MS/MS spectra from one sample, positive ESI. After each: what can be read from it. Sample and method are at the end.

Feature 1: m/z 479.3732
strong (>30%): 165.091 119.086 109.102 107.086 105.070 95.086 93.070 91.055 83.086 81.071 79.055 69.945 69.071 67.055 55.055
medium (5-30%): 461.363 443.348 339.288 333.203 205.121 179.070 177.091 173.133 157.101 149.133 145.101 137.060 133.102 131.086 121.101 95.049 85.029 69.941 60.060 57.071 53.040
Best ion formula, uncertain: C29H51O5+. (p = 0.90). Energy setting: 27.5.
Assigned peaks: 461.363 C29H49O4+ (H2O lost); 179.070 C10H11O3+; 177.091 C11H13O2+; 173.133 C13H17+; 165.091 C10H13O2+; 157.101 C12H13+; 149.133 C11H17+; 145.101 C11H13+; 137.060 C8H9O2+; 133.102 C10H13+; 131.086 C10H11+; 121.101 C9H13+; 119.086 C9H11+; 109.102 C8H13+; 107.086 C8H11+; 105.070 C8H9+; 95.086 C7H11+; 95.049 C6H7O+; 93.070 C7H9+; 91.055 C7H7+; 85.029 C4H5O2+; 83.086 C6H11+; 81.071 C6H9+; 79.055 C6H7+; 69.071 C5H9+; 67.055 C5H7+; 57.071 C4H9+; 55.055 C4H7+; 53.040 C4H5+

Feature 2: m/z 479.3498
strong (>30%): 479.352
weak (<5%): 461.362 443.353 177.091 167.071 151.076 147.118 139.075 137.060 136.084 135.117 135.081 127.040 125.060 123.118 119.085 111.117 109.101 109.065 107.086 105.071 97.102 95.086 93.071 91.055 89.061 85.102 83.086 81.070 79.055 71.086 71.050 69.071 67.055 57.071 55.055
Best ion formula, uncertain: C30H48NaO3+. (p = 0.68). Energy setting: 27.5.
Assigned peaks: 479.352 C30H48NaO3+ (precursor); 443.353 C29H47O3+ (CHNa lost); 177.091 C11H13O2+; 167.071 C9H11O3+; 151.076 C9H11O2+; 147.118 C11H15+; 139.075 C8H11O2+; 137.060 C8H9O2+; 135.117 C10H15+; 135.081 C9H11O+; 127.040 C6H7O3+; 125.060 C7H9O2+; 123.118 C9H15+; 119.085 C9H11+; 111.117 C8H15+; 109.101 C8H13+; 109.065 C7H9O+; 107.086 C8H11+; 105.071 C8H9+; 97.102 C7H13+; 95.086 C7H11+; 93.071 C7H9+; 91.055 C7H7+; 85.102 C6H13+; 83.086 C6H11+; 81.070 C6H9+; 79.055 C6H7+; 71.086 C5H11+; 71.050 C4H7O+; 69.071 C5H9+; 67.055 C5H7+; 57.071 C4H9+; 55.055 C4H7+
Chance of each structure for C30H48O3 [M+Na]+: Testosterone undecanoate, CCCCCCCCCCC(=O)OC1CCC2C3CCC4=CC(=O)CCC4(C)C3CCC12C (10%); other (90%)

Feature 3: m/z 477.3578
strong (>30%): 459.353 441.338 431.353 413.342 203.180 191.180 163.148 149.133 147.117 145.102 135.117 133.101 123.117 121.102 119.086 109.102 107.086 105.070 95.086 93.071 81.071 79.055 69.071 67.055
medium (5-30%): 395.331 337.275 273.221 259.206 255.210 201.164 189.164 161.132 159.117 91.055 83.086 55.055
Ion C29H49O5+, likely [M+H]+ of C29H48O5; structure open. Class: Steroids and steroid derivatives. (p = 0.79). Energy setting: 27.5.
Assigned peaks: 441.338 C29H45O3+ (2 H2O lost); 431.353 C28H47O3+ (CH2O2 lost); 413.342 C28H45O2+ (CH2O2 + H2O lost); 395.331 C28H43O+ (CH6O4 lost); 337.275 C21H37O3+ (C8H12O2 lost); 273.221 C19H29O+; 259.206 C18H27O+; 255.210 C19H27+; 203.180 C15H23+; 201.164 C15H21+; 191.180 C14H23+; 189.164 C14H21+; 163.148 C12H19+; 161.132 C12H17+; 159.117 C12H15+; 149.133 C11H17+; 147.117 C11H15+; 145.102 C11H13+; 135.117 C10H15+; 133.101 C10H13+; 123.117 C9H15+; 121.102 C9H13+; 119.086 C9H11+; 109.102 C8H13+; 107.086 C8H11+; 105.070 C8H9+; 95.086 C7H11+; 93.071 C7H9+; 91.055 C7H7+; 83.086 C6H11+; 81.071 C6H9+; 79.055 C6H7+; 69.071 C5H9+; 67.055 C5H7+; 55.055 C4H7+

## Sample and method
Organism listed for the study: Ilex latifolia
Mass spectrometer: Q Exactive
Study: Reference metabolome of Ilex latifolia, several tissues, redundant spectra removed
